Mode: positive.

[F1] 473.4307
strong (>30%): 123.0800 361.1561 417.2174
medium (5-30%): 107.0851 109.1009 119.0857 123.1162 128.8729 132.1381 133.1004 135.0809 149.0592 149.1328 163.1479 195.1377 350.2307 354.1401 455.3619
Fragments with one fitting formula: 163.1479 C12H19+, 149.1328 C11H17+, 135.0809 C9H11O+, 133.1004 C10H13+, 132.1381 C7H18NO+, 123.1162 C9H15+, 119.0857 C9H11+, 109.1009 C8H13+, 107.0851 C8H11+. Retention time: 30.3 min.

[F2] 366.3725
strong (>30%): 95.0854 [C7H11+] 97.1010 [C7H13+] 109.1009 [C8H13+] 111.1166 [C8H15+] 123.1165 [C9H15+] 137.1320 [C10H17+] 212.2001 [C13H26NO+] 227.2194 241.2346 269.2661 283.2816 297.2975 322.3095 [C21H40NO+ loss of C3H8] 349.3471 [C24H45O+ loss of NH3] 366.3718 [precursor]
medium (5-30%): 198.1844 [C12H24NO+] 255.2507 311.3121
Ion C24H48NO+, likely [M+H]+ of C24H47NO; structure open. (p = 0.88). Retention time: 30.5 min.

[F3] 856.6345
strong (>30%): 199.1684 [C12H23O2+] 227.1997 [C14H27O2+]
medium (5-30%): 769.4711
Ion C44H90NO14+, likely [M+NH4]+ of C44H86O14; structure open. (p = 0.75). Retention time: 31.0 min.
Structure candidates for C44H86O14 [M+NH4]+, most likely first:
CCCCCCCCCCCC(=O)OCCOCCOCCOCCOCCOCCOCCOCCOCCOCCOCCOC(=O)CCCCCCCCC, p=0.45
none of these, p=0.55

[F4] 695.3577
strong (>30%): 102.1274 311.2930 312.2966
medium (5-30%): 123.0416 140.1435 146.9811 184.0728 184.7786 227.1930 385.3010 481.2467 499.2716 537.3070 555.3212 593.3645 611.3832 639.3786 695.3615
Fragments with one fitting formula: 140.1435 C9H18N+, 102.1274 C6H16N+. Retention time: 30.1 min.

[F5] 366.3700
strong (>30%): 348.3448 366.3718 [precursor]
medium (5-30%): 184.1689 [C11H22NO+] 198.1846 [C12H24NO+] 212.2001 [C13H26NO+] 226.2159 [C14H28NO+] 240.2314 [C15H30NO+] 254.2471 [C16H32NO+] 268.2627 [C17H34NO+ loss of C7H14] 282.2785 [C18H36NO+ loss of C6H12] 296.2939 [C19H38NO+ loss of C5H10] 310.3098 [C20H40NO+ loss of C4H8]
weak (<5%): 97.1011 [C7H13+] 111.1166 [C8H15+] 142.1223 [C8H16NO+] 156.1378 [C9H18NO+] 170.1534 [C10H20NO+] 324.3258 [C21H42NO+ loss of C3H6]
Composition C24H48NO+; not identified further. Likely class: Fatty Acyls. (p = 1.00). Retention time: 30.7 min.

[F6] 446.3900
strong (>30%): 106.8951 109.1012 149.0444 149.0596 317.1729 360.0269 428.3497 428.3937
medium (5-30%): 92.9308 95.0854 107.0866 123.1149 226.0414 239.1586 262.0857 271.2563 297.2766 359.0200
Fragments with one fitting formula: 109.1012 C8H13+, 95.0854 C7H11+. Retention time: 30.5 min.

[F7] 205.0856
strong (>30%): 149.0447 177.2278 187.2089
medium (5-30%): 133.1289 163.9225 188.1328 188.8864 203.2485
Composition C12H13O3+; not identified further. A better scan would help confirm this. Some main peaks are unassigned, so the spectrum may be mixed. Retention time: 30.8 min.

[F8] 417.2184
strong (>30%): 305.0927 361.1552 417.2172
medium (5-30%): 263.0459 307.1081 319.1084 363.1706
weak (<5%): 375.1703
Mass differences fit C4H8 to 361.1552. Formula candidates: C24H34O4P+ (100% of fragment height). Retention time: 31.1 min.

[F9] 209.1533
strong (>30%): 95.0854 [C7H11+] 209.1529 [precursor]
medium (5-30%): 93.0697 [C7H9+] 97.0647 [C6H9O+] 100.1119 107.0853 [C8H11+] 109.1010 [C8H13+] 121.1008 [C9H13+ loss of C4H8O2] 131.0852 [C10H11+ loss of C3H10O2] 135.0801 [C9H11O+ loss of C4H10O] 147.1164 [C11H15+ loss of C2H6O2] 149.0956 [C10H13O+ loss of C3H8O] 149.1320 [C11H17+ loss of C2H4O2] 163.1477 [C12H19+ loss of CH2O2] 173.1320 [C13H17+ loss of 2 H2O] 182.1897 191.1425 [C13H19O+ loss of H2O]
weak (<5%): 133.1008 [C10H13+ loss of C3H8O2]
Ion C13H21O2+, likely [M+H]+ of C13H20O2; structure open. (p = 0.75). Retention time: 30.4 min.

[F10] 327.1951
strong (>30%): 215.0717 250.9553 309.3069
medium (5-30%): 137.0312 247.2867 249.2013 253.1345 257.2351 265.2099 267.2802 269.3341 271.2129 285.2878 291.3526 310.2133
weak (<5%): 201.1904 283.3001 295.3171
Composition C21H27O3+; not identified further. A better scan would help confirm this. Retention time: 31.0 min.

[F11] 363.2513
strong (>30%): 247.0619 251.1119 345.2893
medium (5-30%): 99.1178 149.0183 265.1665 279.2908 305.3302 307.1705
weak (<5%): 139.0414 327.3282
Composition C20H36NaO4+; not identified further. A better scan would help confirm this. Retention time: 30.1 min.

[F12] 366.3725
strong (>30%): 349.3459 [C24H45O+ loss of NH3]
medium (5-30%): 109.1503 123.0494 165.1740 207.2304 226.2855 240.1807 254.2844 [C17H36N+] 268.2651 269.2400 282.2621 283.2557 296.3219 297.3102 307.3523 311.2891 323.3625 331.3927
Best ion formula, uncertain: C24H48NO+. (p = 0.86). Retention time: 30.6 min.

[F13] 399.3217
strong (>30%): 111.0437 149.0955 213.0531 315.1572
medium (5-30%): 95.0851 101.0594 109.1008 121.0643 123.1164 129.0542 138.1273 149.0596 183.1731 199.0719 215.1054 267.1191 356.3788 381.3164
Fragments with one fitting formula: 138.1273 C9H16N+, 123.1164 C9H15+, 109.1008 C8H13+, 95.0851 C7H11+. Retention time: 30.3 min.

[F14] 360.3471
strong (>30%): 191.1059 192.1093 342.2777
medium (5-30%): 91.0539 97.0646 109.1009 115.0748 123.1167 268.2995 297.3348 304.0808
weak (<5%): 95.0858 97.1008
Fragments with one fitting formula: 123.1167 C9H15+, 109.1009 C8H13+, 91.0539 C7H7+. Retention time: 31.0 min.

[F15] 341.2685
strong (>30%): 95.0853 [C7H11+] 97.1010 [C7H13+] 109.1009 [C8H13+] 324.3251
medium (5-30%): 111.1165 [C8H15+] 123.1164 [C9H15+] 137.1318 [C10H17+] 151.1464 169.1581 [C11H21O+] 277.2887 282.2768 282.3149 286.3087 295.2988 296.2933 298.3082 300.2618 325.9845
Best ion formula, uncertain: C20H37O4+. This ion alone may not settle the call. (p = 0.78). Retention time: 30.2 min.

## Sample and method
Organism: Homo sapiens
Mass spectrometer: LTQ Orbitrap Velos
Study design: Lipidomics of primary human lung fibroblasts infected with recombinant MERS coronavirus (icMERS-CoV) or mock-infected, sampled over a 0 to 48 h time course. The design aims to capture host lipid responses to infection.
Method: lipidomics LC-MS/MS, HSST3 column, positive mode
Material: primary lung fibroblasts
Treatment: icMERS-CoV infection
Time: 24 h
Data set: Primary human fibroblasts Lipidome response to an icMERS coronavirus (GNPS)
